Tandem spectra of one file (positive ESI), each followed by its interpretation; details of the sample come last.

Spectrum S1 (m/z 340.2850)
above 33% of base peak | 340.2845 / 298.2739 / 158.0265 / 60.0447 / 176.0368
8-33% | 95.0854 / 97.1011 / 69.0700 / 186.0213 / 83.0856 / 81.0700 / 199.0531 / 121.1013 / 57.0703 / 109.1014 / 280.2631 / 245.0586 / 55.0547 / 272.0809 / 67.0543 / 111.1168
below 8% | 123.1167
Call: Ion formula probably C20H38NO3+. This ion alone may not settle the call. (p = 0.85). RT 1.9 min.
Peak formulas, by exact mass: m/z 55.0547 C4H7+; m/z 57.0703 C4H9+; m/z 60.0447 C2H6NO+; m/z 67.0543 C5H7+; m/z 69.0700 C5H9+; m/z 81.0700 C6H9+; m/z 83.0856 C6H11+; m/z 95.0854 C7H11+; m/z 97.1011 C7H13+; m/z 109.1014 C8H13+; m/z 111.1168 C8H15+; m/z 123.1167 C9H15+; m/z 280.2631 C18H34NO+ (C2H4O2 lost); m/z 298.2739 C18H36NO2+ (C2H2O lost); m/z 340.2845 C20H38NO3+ (precursor)

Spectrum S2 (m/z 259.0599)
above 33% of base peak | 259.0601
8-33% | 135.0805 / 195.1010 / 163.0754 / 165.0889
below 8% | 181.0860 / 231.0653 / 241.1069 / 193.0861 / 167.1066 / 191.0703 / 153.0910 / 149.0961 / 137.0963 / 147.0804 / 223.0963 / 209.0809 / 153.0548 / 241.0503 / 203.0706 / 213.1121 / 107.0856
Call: Ion formula C14H11O5+; adduct and structure open. This scan alone may not settle the call. RT 1.9 min.

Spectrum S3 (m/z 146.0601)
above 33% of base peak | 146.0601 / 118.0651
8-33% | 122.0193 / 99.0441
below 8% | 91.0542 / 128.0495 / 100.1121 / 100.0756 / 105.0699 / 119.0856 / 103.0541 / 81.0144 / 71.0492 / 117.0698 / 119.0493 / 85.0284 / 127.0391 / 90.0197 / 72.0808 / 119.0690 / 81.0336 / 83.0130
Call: Ion formula probably C9H8NO+. RT 1.9 min.

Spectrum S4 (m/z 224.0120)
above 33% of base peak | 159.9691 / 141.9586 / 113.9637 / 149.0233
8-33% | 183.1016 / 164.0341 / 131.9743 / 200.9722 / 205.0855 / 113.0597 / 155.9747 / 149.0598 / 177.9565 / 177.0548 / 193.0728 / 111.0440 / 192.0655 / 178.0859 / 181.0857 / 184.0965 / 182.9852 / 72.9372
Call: Probably not a sample metabolite as such: iron adduct ion, FeC7H10N3O2+. (p = 0.88). RT 2.0 min.

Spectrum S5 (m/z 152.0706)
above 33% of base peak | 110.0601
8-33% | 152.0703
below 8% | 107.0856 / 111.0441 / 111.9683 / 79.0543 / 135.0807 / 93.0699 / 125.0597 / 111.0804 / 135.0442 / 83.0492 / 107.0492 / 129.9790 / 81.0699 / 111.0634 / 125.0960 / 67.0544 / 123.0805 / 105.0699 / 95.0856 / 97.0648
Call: Tentatively Acetaminophen, CC(=O)Nc1ccc(O)cc1 (C8H9NO2, [M+H]+). (p = 0.51). RT 2.0 min.
Chance of each structure for C8H9NO2 [M+H]+: Acetaminophen, CC(=O)Nc1ccc(O)cc1 51%; 3-Acetamidophenol, CC(=O)Nc1cccc(O)c1 13%; N-(6-oxocyclohexa-1,4-dien-1-yl)acetamide, CC(=O)NC1=CCC=CC1=O 3%; other 33%
Peak formulas, by exact mass: m/z 79.0543 C6H7+ (C2H3NO2 lost); m/z 83.0492 C5H7O+ (C3H3NO lost); m/z 93.0699 C7H9+ (CHNO2 lost); m/z 107.0492 C7H7O+ (CH3NO lost); m/z 110.0601 C6H8NO+ (C2H2O lost); m/z 111.0441 C6H7O2+ (C2H3N lost); m/z 125.0597 C7H9O2+ (HCN lost); m/z 135.0442 C8H7O2+ (NH3 lost); m/z 152.0703 C8H10NO2+ (precursor)

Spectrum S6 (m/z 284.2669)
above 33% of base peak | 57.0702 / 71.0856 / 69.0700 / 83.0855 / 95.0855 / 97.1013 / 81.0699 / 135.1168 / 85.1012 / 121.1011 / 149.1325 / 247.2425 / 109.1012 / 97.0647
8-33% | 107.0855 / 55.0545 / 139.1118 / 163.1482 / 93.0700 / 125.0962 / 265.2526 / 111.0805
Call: Fragments with one fitting formula: 83.0855 C6H11+, 81.0699 C6H9+, 71.0856 C5H11+, 69.0700 C5H9+, 57.0702 C4H9+, 55.0545 C4H7+. RT 2.0 min.

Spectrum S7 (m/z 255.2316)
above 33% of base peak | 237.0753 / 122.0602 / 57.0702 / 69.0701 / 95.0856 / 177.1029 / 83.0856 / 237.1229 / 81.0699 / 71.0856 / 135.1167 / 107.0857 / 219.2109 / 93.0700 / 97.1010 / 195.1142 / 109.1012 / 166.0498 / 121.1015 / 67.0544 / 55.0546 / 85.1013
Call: Ion formula C16H31O2+; adduct and structure open. (p = 0.99). RT 2.0 min.
Peak formulas, by exact mass: m/z 55.0546 C4H7+; m/z 57.0702 C4H9+ (C12H22O2 lost); m/z 67.0544 C5H7+ (C11H24O2 lost); m/z 69.0701 C5H9+ (C11H22O2 lost); m/z 71.0856 C5H11+ (C11H20O2 lost); m/z 81.0699 C6H9+ (C10H22O2 lost); m/z 83.0856 C6H11+ (C10H20O2 lost); m/z 85.1013 C6H13+ (C10H18O2 lost); m/z 93.0700 C7H9+ (C9H22O2 lost); m/z 95.0856 C7H11+ (C9H20O2 lost); m/z 97.1010 C7H13+ (C9H18O2 lost); m/z 107.0857 C8H11+ (C8H20O2 lost); m/z 109.1012 C8H13+ (C8H18O2 lost); m/z 135.1167 C10H15+ (C6H16O2 lost); m/z 219.2109 C16H27+ (2 H2O lost)

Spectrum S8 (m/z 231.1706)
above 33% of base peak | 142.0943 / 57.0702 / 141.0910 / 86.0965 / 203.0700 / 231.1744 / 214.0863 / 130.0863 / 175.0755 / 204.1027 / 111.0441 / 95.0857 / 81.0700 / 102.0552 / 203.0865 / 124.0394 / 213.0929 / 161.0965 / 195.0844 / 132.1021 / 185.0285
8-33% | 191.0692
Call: Ion formula probably C11H23N2O3+. This scan alone may not settle the call. (p = 0.76). RT 2.0 min.
Chance of each structure for C11H22N2O3 [M+H]+: 2-(5-aminopentanoylamino)-4-methylpentanoic acid, CC(C)CC(NC(=O)CCCCN)C(=O)O 10%; Valylleucine, CC(C)CC(NC(=O)C(N)C(C)C)C(=O)O 5%; other 85%
Peak formulas, by exact mass: m/z 57.0702 C4H9+ (C7H14N2O3 lost); m/z 81.0700 C6H9+ (C5H14N2O3 lost); m/z 86.0965 C5H12N+ (C6H11NO3 lost); m/z 95.0857 C7H11+ (C4H12N2O3 lost); m/z 102.0552 C4H8NO2+ (C7H15NO lost); m/z 111.0441 C6H7O2+ (C5H16N2O lost); m/z 124.0394 C6H6NO2+ (C5H17NO lost); m/z 130.0863 C6H12NO2+ (C5H11NO lost); m/z 132.1021 C6H14NO2+ (C5H9NO lost); m/z 141.0910 C8H13O2+ (C3H10N2O lost)

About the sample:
Organism: Alternaria
MS platform: Q Exactive
Study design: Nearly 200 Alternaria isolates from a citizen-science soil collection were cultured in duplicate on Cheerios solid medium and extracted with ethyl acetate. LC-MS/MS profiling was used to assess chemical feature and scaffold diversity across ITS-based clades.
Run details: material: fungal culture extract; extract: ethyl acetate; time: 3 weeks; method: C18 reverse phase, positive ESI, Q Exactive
Data set: Chemical and Genetic Fungal Diversity
MassIVE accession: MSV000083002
